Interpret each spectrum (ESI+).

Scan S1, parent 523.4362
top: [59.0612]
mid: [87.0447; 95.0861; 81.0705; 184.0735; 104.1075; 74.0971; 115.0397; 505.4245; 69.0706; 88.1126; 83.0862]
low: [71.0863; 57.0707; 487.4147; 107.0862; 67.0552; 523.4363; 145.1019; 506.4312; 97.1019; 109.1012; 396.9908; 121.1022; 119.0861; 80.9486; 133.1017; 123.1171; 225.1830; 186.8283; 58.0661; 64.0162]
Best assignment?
By mass alone: 115.0397 C5H7O3+, 104.1075 C5H14NO+, 95.0861 C7H11+, 87.0447 C4H7O2+, 81.0705 C6H9+, 74.0971 C4H12N+, 69.0706 C5H9+, 59.0612 C2H7N2+. Possible markers: 104.1075 (choline). No formula scored well. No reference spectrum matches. Eluted at 4.4 min.

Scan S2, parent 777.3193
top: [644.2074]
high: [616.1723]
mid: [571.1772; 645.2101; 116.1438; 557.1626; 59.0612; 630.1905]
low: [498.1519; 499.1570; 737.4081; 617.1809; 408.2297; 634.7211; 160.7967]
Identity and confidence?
By mass alone: 116.1438 C7H18N+, 59.0612 C2H7N2+. No formula scored well. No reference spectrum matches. Eluted at 2.4 min.

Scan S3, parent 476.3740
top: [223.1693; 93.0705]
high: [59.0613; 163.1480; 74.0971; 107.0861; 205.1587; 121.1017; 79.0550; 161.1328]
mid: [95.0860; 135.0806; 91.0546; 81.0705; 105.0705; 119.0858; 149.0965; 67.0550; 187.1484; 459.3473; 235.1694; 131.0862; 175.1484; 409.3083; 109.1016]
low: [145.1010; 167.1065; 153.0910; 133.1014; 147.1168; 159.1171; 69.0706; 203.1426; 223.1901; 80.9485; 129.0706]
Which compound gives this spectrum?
Losses from the precursor: NH3 to 459.3473. Best ion formula, uncertain: C29H50NO4+. Eluted at 3.3 min.

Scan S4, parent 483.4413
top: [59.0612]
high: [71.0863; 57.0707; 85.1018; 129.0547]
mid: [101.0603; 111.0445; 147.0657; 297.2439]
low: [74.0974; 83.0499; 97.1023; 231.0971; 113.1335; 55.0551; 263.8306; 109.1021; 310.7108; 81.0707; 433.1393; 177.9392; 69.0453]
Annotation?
Ion C30H59O4+, likely [M+H]+ of C30H58O4; structure open. Likely class: Fatty Acyls. A better scan would help confirm this. Eluted at 2.6 min.
Structure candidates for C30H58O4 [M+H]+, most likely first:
  bis(10-methylundecyl) hexanedioate, CC(C)CCCCCCCCCOC(=O)CCCCC(=O)OCCCCCCCCCC(C)C, p=0.21
  didodecyl hexanedioate, CCCCCCCCCCCCOC(=O)CCCCC(=O)OCCCCCCCCCCCC, p=0.08
  bis(2-ethyldecyl) hexanedioate, CCCCCCCCC(CC)COC(=O)CCCCC(=O)OCC(CC)CCCCCCCC, p=0.04
  bis(2-butyloctyl) hexanedioate, CCCCCCC(CCCC)COC(=O)CCCCC(=O)OCC(CCCC)CCCCCC, p=0.04
  something else, p=0.63

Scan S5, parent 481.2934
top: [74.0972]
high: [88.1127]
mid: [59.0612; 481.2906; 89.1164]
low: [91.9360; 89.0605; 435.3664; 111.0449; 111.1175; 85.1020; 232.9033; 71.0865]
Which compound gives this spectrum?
Composition C25H46KO6+; not identified further. This ion alone may not settle the call. Much of the strong signal is not assigned to this ion. Eluted at 3.8 min.

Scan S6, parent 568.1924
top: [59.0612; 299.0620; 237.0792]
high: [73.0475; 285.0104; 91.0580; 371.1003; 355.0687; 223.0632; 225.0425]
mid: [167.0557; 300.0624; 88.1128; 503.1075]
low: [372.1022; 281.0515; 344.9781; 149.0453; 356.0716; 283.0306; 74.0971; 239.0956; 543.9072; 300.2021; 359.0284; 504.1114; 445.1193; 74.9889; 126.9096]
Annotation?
Likely siloxane background ion. Eluted at 3.6 min.

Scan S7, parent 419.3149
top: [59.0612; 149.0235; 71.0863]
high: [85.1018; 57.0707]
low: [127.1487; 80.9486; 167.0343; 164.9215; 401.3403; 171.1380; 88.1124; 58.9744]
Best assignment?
By mass alone: 85.1018 C6H13+, 71.0863 C5H11+, 59.0612 C2H7N2+, 57.0707 C4H9+. No formula scored well. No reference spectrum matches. Eluted at 4.3 min.

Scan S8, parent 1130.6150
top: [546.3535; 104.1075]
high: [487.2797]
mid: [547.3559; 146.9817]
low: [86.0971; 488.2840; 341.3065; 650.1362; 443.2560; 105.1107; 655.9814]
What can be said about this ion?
By mass alone: 104.1075 C5H14NO+, 86.0971 C5H12N+. Possible markers: 104.1075 (choline). No formula scored well. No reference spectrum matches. Eluted at 2.2 min.

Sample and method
Source: Homo sapiens
Sample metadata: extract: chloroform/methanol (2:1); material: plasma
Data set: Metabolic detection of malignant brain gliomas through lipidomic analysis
